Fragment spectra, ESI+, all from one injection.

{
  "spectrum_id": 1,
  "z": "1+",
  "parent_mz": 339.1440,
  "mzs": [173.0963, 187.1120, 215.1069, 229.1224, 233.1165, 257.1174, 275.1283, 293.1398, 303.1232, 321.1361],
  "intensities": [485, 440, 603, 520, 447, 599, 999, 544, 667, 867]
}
Neutral losses: 2 H2O to 303.1232, CH2O2 to 293.1398, CH2O2 + H2O to 275.1283. RT = 267 s

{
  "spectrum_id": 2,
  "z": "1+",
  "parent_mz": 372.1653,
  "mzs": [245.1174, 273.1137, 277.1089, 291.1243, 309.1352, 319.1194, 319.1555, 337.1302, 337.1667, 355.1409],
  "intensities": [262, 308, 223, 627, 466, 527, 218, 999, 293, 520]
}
C17H26NO8+; most likely C17H22O8 as [M+NH4]+. No structure assigned. RT = 269 s

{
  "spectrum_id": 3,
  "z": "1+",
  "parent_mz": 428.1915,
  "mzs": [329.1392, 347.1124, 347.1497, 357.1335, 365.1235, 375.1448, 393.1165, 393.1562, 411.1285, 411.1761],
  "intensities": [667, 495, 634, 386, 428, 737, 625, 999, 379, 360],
  "ann": ["C19H21O5+ (CH9NO4 lost)", "C18H19O7+ (C2H11NO2 lost)", "C19H23O6+ (CH7NO3 lost)", "C20H21O6+ (H9NO3 lost)", "C18H21O8+ (C2H9NO lost)", "C20H23O7+ (2 H2O + NH3 lost)", "", "", "", ""]
}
C20H30NO9+; most likely C20H26O9 as [M+NH4]+. No structure assigned. RT = 271 s

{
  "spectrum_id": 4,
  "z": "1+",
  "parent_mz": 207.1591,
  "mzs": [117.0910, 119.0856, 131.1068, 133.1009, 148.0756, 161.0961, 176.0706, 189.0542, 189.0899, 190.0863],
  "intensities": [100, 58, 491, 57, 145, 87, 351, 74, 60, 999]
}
Ion formula probably C10H23O4+. Some main peaks are unassigned, so the spectrum may be mixed. RT = 274 s

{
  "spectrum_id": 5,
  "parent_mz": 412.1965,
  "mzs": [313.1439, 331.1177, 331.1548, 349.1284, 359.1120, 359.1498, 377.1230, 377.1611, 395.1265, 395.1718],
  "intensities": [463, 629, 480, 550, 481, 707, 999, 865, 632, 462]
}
C20H30NO8+; most likely C20H26O8 as [M+NH4]+. No structure assigned. RT = 275 s

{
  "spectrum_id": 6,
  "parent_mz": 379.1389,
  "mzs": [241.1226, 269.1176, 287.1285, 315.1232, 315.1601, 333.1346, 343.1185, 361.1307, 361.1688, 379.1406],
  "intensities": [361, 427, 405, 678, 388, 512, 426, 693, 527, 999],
  "ann": ["C16H17O2+", "C17H17O3+", "C17H19O4+ (C2H4O4 lost)", "C18H19O5+ (CH2O2 + H2O lost)", "", "C18H21O6+ (CH2O2 lost)", "C19H19O6+ (2 H2O lost)", "", "", "precursor"]
}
Composition C19H23O8+; not identified further. RT = 278 s

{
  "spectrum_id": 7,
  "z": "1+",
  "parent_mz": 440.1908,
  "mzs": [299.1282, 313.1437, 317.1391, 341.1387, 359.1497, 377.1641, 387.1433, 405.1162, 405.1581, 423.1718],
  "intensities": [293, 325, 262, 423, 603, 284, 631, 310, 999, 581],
  "ann": ["C18H19O4+", "C19H21O4+", "C18H21O5+", "C20H21O5+ (CH9NO4 lost)", "C20H23O6+ (CH7NO3 lost)", "", "C21H23O7+ (2 H2O + NH3 lost)", "", "", ""]
}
C21H30NO9+; most likely C21H26O9 as [M+NH4]+. No structure assigned. RT = 286 s

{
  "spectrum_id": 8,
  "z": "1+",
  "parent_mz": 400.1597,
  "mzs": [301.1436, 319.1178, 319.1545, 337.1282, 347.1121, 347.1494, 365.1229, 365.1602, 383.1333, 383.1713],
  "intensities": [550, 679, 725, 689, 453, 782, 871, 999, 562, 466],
  "ann": ["", "C17H19O6+ (CH7NO3 lost)", "", "C17H21O7+ (CH5NO2 lost)", "C18H19O7+ (2 H2O + NH3 lost)", "", "C18H21O8+ (H2O + NH3 lost)", "", "C18H23O9+ (NH3 lost)", ""]
}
C18H26NO9+; most likely C18H22O9 as [M+NH4]+. No structure assigned. RT = 289 s

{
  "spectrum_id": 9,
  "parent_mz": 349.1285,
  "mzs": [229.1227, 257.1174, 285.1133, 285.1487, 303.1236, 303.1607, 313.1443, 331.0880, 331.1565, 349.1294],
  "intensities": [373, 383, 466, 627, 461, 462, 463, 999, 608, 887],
  "ann": ["C15H17O2+", "C16H17O3+ (C2H4O4 lost)", "C17H17O4+ (CH2O2 + H2O lost)", "", "C17H19O5+ (CH2O2 lost)", "", "", "", "", "precursor"]
}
Ion formula probably C18H21O7+. RT = 290 s

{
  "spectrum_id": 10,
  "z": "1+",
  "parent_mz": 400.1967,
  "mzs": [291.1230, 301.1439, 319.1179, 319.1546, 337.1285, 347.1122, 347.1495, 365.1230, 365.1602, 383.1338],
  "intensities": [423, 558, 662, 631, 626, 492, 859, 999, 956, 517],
  "ann": ["C16H19O5+", "C18H21O4+ (CH9NO4 lost)", "C17H19O6+ (C2H11NO2 lost)", "C18H23O5+ (CH7NO3 lost)", "C17H21O7+ (C2H9NO lost)", "", "C19H23O6+ (2 H2O + NH3 lost)", "", "C19H25O7+ (H2O + NH3 lost)", ""]
}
C19H30NO8+; most likely C19H26O8 as [M+NH4]+. No structure assigned. RT = 292 s

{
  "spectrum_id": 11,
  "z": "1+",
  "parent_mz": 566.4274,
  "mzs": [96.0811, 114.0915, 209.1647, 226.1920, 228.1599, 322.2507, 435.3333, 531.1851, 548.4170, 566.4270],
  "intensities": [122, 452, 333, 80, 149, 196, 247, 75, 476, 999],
  "ann": ["C6H10N+", "C6H12NO+", "C12H21N2O+", "C12H24N3O+", "C12H22NO3+", "C20H34O3+•", "C24H43N4O3+", "", "C30H54N5O4+ (H2O lost)", "precursor"]
}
Tentatively O=C1CCCCCNC(=O)CCCCCNC(=O)CCCCCNC(=O)CCCCCNC(=O)CCCCCN1 (C30H55N5O5, [M+H]+). RT = 297 s.
Ranked candidates for C30H55N5O5 [M+H]+: O=C1CCCCCNC(=O)CCCCCNC(=O)CCCCCNC(=O)CCCCCNC(=O)CCCCCN1 56% | none of these 44%

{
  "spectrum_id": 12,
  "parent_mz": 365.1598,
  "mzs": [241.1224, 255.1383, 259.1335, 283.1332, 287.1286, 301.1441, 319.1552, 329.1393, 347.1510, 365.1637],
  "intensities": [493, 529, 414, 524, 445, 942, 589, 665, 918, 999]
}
Neutral losses: 2 H2O to 329.1393, CH2O2 to 319.1552, CH2O2 + H2O to 301.1441. RT = 297 s

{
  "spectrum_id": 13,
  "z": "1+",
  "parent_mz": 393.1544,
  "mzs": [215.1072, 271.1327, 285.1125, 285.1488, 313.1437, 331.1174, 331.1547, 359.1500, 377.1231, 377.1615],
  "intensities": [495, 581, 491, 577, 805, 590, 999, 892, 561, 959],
  "ann": ["C14H15O2+", "C17H19O3+", "C17H17O4+", "C18H21O3+", "C19H21O4+ (CH4O4 lost)", "C18H19O6+ (C2H6O2 lost)", "C19H23O5+ (CH2O3 lost)", "", "C19H21O8+ (CH4 lost)", ""]
}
Ion formula probably C20H25O8+. RT = 300 s

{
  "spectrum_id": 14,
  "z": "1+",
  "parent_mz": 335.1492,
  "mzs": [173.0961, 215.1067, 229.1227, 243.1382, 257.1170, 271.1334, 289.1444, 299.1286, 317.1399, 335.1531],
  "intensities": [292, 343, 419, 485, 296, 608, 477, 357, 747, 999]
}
Neutral losses: H2O to 317.1399, 2 H2O to 299.1286, CH2O2 to 289.1444, CH2O2 + H2O to 271.1334. RT = 303 s

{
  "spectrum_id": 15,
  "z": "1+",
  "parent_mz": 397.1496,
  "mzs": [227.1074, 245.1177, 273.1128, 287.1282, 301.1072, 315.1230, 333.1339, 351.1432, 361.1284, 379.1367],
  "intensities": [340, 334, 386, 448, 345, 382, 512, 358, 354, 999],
  "ann": ["C15H15O2+", "C15H17O3+", "C16H17O4+", "C17H19O4+", "C17H17O5+ (C2H8O4 lost)", "C18H19O5+ (CH6O4 lost)", "C18H21O6+ (CH2O2 + H2O lost)", "C18H23O7+ (CH2O2 lost)", "C19H21O7+ (2 H2O lost)", ""]
}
C19H25O9+; most likely C19H24O9 as [M+H]+. No structure assigned. RT = 307 s

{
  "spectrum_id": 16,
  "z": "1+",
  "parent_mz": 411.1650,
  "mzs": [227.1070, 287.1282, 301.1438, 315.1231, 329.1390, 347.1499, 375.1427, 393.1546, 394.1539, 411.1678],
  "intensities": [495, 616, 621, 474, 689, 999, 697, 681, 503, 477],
  "ann": ["C15H15O2+", "C17H19O4+", "C18H21O4+", "C18H19O5+ (C2H8O4 lost)", "C19H21O5+ (CH6O4 lost)", "C19H23O6+ (CH2O2 + H2O lost)", "", "C20H25O8+ (H2O lost)", "", "precursor"]
}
Tentatively Bruceine D, CC1=CC(=O)C(O)C2(C)C1CC1OC(=O)C(O)C3(O)C4(C)OCC13C2C(O)C4O or a related isomer (C20H26O9, [M+H]+). RT = 314 s

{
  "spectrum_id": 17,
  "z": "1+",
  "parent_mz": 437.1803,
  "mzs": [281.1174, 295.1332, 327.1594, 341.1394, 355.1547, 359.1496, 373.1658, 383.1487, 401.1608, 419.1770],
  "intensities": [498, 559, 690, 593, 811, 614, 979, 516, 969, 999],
  "ann": ["", "C19H19O3+", "C20H23O4+", "C20H21O5+ (C2H8O4 lost)", "C21H23O5+ (CH6O4 lost)", "C20H23O6+ (C2H6O3 lost)", "C21H25O6+ (CH2O2 + H2O lost)", "C22H23O6+ (3 H2O lost)", "C22H25O7+ (2 H2O lost)", ""]
}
C22H29O9+; most likely C22H28O9 as [M+H]+. No structure assigned. RT = 315 s

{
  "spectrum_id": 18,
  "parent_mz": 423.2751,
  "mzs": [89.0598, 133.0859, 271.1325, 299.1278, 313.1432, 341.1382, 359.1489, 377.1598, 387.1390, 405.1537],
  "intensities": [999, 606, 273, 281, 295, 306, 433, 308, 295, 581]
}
By mass alone: 133.0859 C6H13O3+, 89.0598 C4H9O2+. RT = 316 s

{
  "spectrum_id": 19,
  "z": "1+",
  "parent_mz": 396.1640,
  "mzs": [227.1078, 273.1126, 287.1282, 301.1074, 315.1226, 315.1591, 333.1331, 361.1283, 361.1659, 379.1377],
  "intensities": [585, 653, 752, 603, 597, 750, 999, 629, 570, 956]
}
Reads as calcium adduct ion (CaC13H30N3O8+). RT = 318 s

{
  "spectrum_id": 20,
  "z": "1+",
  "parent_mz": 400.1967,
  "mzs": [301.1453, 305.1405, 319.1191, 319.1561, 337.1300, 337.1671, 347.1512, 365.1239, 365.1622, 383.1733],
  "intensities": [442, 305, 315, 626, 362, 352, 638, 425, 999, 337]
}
Composition C19H30NO8+; not identified further. This scan alone may not settle the call. RT = 319 s

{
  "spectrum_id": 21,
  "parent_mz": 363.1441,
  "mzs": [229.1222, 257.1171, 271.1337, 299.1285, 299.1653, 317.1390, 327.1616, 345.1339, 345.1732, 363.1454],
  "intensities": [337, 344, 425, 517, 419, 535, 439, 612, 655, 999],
  "ann": ["C15H17O2+", "C16H17O3+", "C17H19O3+ (C2H4O4 lost)", "C18H19O4+ (CH2O2 + H2O lost)", "", "C18H21O5+ (CH2O2 lost)", "", "C19H21O6+ (H2O lost)", "", "precursor"]
}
C19H23O7+; most likely C19H22O7 as [M+H]+. No structure assigned. RT = 320 s

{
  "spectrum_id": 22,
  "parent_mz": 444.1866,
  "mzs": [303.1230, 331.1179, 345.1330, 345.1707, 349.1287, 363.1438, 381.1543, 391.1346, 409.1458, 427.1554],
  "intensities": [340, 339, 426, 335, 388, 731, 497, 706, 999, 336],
  "ann": ["C17H19O5+", "C18H19O6+", "C19H21O6+ (CH9NO4 lost)", "", "C18H21O7+ (C2H9NO3 lost)", "C19H23O7+ (CH7NO3 lost)", "C19H25O8+ (CH5NO2 lost)", "", "", ""]
}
C20H30NO10+; most likely C20H26O10 as [M+NH4]+. No structure assigned. RT = 321 s

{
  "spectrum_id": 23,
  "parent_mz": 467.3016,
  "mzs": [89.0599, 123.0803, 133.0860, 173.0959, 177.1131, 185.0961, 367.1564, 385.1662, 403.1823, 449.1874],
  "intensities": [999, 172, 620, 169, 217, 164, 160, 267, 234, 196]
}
By mass alone: 133.0860 C6H13O3+, 123.0803 C8H11O+, 89.0599 C4H9O2+. RT = 328 s

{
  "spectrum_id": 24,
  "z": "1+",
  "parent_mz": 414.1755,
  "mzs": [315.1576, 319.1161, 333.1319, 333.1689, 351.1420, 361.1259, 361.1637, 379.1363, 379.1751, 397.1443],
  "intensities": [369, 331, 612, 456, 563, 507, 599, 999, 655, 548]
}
Composition C19H28NO9+; not identified further. This scan alone may not settle the call. RT = 330 s

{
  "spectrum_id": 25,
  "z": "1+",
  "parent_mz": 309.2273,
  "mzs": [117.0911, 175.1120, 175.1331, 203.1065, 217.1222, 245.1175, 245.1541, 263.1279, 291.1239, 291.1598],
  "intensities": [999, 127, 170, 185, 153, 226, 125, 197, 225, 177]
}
C15H33O6+; most likely C15H32O6 as [M+H]+. No structure assigned. Some main peaks are unassigned, so the spectrum may be mixed. RT = 331 s

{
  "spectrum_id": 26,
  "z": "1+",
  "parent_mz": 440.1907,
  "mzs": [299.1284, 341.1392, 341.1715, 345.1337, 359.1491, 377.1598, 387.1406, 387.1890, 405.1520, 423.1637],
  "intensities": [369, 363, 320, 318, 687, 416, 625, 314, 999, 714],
  "ann": ["C18H19O4+", "C20H21O5+ (CH9NO4 lost)", "", "C19H21O6+ (C2H9NO3 lost)", "C20H23O6+ (CH7NO3 lost)", "C20H25O7+ (CH5NO2 lost)", "", "C18H29NO8+•", "", ""]
}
Composition C21H30NO9+; not identified further. RT = 336 s

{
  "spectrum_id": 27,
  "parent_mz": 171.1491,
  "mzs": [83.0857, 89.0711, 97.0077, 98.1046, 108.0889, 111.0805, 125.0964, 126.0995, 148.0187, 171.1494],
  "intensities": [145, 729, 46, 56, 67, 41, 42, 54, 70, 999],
  "ann": ["C6H11+ (C3H8N2O lost)", "C3H9N2O+ (C6H10 lost)", "", "", "", "C7H11O+ (C2H8N2 lost)", "C8H13O+ (CH6N2 lost)", "", "", "precursor"]
}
C9H19N2O+; most likely C9H18N2O as [M+H]+. No structure assigned. This scan alone may not settle the call. RT = 338 s

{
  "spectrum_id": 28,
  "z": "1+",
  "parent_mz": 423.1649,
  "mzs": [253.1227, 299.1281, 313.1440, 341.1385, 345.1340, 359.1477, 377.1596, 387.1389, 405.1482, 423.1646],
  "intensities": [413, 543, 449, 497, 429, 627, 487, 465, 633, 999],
  "ann": ["C17H17O2+", "C18H19O4+", "C19H21O4+", "C20H21O5+ (CH6O4 lost)", "C19H21O6+ (C2H6O3 lost)", "", "C20H25O7+ (CH2O2 lost)", "", "", "precursor"]
}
Composition C21H27O9+; not identified further. Class: Prenol lipids. RT = 341 s

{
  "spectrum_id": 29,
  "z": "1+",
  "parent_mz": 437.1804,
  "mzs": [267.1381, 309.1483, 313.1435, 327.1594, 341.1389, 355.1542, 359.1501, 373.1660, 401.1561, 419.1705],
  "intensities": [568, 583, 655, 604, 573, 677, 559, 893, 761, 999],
  "ann": ["C18H19O2+", "C20H21O3+", "C19H21O4+", "C20H23O4+", "C20H21O5+ (C2H8O4 lost)", "C21H23O5+ (CH6O4 lost)", "C20H23O6+ (C2H6O3 lost)", "C21H25O6+ (CH2O2 + H2O lost)", "", "C22H27O8+ (H2O lost)"]
}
C22H29O9+; most likely C22H28O9 as [M+H]+. No structure assigned. RT = 343 s

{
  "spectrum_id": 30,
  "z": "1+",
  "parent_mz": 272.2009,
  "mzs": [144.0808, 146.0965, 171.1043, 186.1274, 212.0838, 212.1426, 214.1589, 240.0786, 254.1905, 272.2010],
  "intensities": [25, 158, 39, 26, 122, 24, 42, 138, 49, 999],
  "ann": ["C10H10N+", "C10H12N+", "C12H13N+•", "C13H16N+ (C5H10O lost)", "", "C15H18N+ (C3H8O lost)", "C15H20N+ (C3H6O lost)", "", "C18H24N+ (H2O lost)", "precursor"]
}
Ion formula probably C18H26NO+. RT = 345 s

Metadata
Source given for the study: environmental samples
MS platform: Q Exactive
Run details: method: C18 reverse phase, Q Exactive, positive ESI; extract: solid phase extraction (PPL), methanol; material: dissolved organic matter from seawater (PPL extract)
Data set: Lab ETNP 2017 and 2018
